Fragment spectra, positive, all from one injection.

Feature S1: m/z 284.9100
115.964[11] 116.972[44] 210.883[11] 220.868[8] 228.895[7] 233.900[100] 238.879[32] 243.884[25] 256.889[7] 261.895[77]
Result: Likely inorganic or metal-containing ion. (p = 0.80). Observed at 9.2 min.

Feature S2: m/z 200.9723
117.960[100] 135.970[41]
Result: Likely inorganic or metal-containing ion. (p = 0.80). Observed at 9.2 min.

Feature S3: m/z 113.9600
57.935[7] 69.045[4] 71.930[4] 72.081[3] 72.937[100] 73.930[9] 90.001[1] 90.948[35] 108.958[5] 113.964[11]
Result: Likely inorganic or metal-containing ion. (p = 0.80). Observed at 9.2 min.

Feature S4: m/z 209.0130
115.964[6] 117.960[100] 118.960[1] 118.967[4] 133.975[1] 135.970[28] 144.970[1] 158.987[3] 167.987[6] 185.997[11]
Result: Likely inorganic or metal-containing ion. (p = 0.80). Observed at 9.2 min.

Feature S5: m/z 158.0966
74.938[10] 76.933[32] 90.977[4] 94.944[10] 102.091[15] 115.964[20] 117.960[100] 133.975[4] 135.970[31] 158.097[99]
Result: Likely inorganic or metal-containing ion. (p = 0.80). Observed at 9.2 min.

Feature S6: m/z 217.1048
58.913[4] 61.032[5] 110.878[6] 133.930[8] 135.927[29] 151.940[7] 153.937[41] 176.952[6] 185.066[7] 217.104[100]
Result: Likely inorganic or metal-containing ion. (p = 0.80). Observed at 9.2 min.

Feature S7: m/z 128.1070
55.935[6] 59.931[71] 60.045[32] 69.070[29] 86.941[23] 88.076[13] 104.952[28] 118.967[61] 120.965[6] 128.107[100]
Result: Tentative composition C7H14NO+. Observed at 9.3 min.

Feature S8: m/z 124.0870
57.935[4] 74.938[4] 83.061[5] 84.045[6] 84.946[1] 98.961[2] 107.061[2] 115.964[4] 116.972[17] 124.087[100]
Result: Composition C6H10N3+; not identified further. Observed at 9.3 min.

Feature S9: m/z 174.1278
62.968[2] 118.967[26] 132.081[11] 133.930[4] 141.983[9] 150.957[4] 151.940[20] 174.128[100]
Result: Composition C12H16N+; not identified further. This scan alone may not settle the call. Observed at 9.3 min.

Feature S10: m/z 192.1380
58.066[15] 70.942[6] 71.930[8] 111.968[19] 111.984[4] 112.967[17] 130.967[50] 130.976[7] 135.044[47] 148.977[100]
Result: Tentative composition C12H18NO+. This ion alone may not settle the call. Some main peaks are unassigned, so the spectrum may be mixed. Observed at 9.3 min.

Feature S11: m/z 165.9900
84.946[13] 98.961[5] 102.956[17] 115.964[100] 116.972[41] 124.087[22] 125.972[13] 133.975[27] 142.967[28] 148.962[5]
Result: Likely inorganic or metal-containing ion. (p = 0.80). Observed at 9.4 min.

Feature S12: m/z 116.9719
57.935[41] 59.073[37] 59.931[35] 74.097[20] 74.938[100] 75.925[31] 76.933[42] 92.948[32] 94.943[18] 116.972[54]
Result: Likely inorganic or metal-containing ion. (p = 0.80). Observed at 9.4 min.

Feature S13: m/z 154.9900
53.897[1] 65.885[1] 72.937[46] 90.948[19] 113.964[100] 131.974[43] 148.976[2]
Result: Likely inorganic or metal-containing ion. (p = 0.80). Observed at 9.4 min.

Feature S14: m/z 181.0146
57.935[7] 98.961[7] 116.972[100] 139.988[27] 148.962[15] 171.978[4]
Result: Likely inorganic or metal-containing ion. (p = 0.80). Observed at 9.5 min.

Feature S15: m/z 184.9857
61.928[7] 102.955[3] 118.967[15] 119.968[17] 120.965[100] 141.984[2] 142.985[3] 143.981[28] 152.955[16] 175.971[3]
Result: Likely inorganic or metal-containing ion. (p = 0.80). Observed at 9.5 min.

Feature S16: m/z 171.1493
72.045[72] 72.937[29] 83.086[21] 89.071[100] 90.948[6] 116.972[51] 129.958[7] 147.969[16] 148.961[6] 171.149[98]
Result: [M+H]+ of C9H18N2O; best candidate, uncertain: 3-Cyclohexyl-1,1-dimethylurea, CN(C)C(=O)NC1CCCCC1. (p = 0.58). Observed at 9.6 min.
Structure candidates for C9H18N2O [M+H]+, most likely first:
  3-Cyclohexyl-1,1-dimethylurea, CN(C)C(=O)NC1CCCCC1 (0.58)
  something else (0.42)
Peak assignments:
  72.045 C3H6NO+ (loss of C6H13N)
  83.086 C6H11+ (loss of C3H8N2O)
  89.071 C3H9N2O+ (loss of C6H10)
  171.149 C9H19N2O+ (precursor)

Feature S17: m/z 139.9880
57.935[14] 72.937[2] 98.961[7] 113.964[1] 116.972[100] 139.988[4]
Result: Likely inorganic or metal-containing ion. (p = 0.80). Observed at 9.7 min.

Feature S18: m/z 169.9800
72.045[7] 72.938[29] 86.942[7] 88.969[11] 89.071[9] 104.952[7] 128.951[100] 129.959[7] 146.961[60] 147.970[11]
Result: Likely inorganic or metal-containing ion. (p = 0.80). Observed at 9.7 min.

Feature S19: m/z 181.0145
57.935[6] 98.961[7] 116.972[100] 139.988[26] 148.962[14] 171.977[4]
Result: Likely inorganic or metal-containing ion. (p = 0.80). Observed at 10.0 min.

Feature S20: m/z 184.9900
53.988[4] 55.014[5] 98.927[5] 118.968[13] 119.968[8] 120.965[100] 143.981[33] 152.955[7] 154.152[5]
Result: Likely inorganic or metal-containing ion. (p = 0.80). Observed at 10.0 min.

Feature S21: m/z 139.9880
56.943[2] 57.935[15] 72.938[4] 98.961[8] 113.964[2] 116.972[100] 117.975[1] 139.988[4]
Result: Likely inorganic or metal-containing ion. (p = 0.80). Observed at 10.2 min.

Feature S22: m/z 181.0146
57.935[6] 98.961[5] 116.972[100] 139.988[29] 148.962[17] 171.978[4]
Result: Likely inorganic or metal-containing ion. (p = 0.80). Observed at 10.5 min.

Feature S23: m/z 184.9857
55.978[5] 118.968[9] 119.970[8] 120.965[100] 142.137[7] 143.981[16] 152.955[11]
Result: Likely inorganic or metal-containing ion. (p = 0.80). Observed at 10.5 min.

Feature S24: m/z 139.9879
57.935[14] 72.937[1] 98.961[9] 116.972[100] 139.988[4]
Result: Likely inorganic or metal-containing ion. (p = 0.80). Observed at 10.7 min.

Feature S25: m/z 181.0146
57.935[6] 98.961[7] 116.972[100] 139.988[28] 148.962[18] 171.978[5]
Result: Likely inorganic or metal-containing ion. (p = 0.80). Observed at 11.0 min.

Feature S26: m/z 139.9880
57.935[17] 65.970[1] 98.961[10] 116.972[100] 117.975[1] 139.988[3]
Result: Likely inorganic or metal-containing ion. (p = 0.80). Observed at 11.2 min.

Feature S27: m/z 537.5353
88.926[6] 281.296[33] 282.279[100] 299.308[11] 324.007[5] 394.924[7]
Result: Tentatively N-[2-(hexadecanoylamino)ethyl]hexadecanamide, CCCCCCCCCCCCCCCC(=O)NCCNC(=O)CCCCCCCCCCCCCCC or a related isomer (C34H68N2O2, [M+H]+). Class: Fatty Acyls. (p = 0.51). Observed at 11.3 min.
Structure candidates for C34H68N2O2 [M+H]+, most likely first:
  N-[2-(hexadecanoylamino)ethyl]hexadecanamide, CCCCCCCCCCCCCCCC(=O)NCCNC(=O)CCCCCCCCCCCCCCC (0.48)
  2-hexyl-N-[2-(2-hexyldecanoylamino)ethyl]decanamide, CCCCCCCCC(CCCCCC)C(=O)NCCNC(=O)C(CCCCCC)CCCCCCCC (0.04)
  something else (0.48)
Peak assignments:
  281.296 C18H37N2+
  282.279 C18H36NO+

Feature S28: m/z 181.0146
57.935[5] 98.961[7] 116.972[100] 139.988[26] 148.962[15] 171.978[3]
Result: Likely inorganic or metal-containing ion. (p = 0.80). Observed at 11.5 min.

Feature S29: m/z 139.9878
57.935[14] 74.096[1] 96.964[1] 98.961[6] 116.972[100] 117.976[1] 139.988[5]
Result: Likely inorganic or metal-containing ion. (p = 0.80). Observed at 11.7 min.

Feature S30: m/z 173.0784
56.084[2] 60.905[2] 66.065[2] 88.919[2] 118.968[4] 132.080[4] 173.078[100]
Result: Likely inorganic or metal-containing ion. This scan alone may not settle the call. (p = 0.78). Observed at 11.7 min.

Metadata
Source: Mus musculus
Instrument: Q Exactive
Study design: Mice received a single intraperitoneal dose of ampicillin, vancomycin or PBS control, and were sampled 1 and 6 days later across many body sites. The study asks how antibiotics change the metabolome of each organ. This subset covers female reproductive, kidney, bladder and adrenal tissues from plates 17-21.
Sex: female
Extract: methanol-water (1:1)
Material: uterine cervix
Method: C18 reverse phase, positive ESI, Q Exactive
Dataset: ABX 3D Mouse Plates 17-21
Accession: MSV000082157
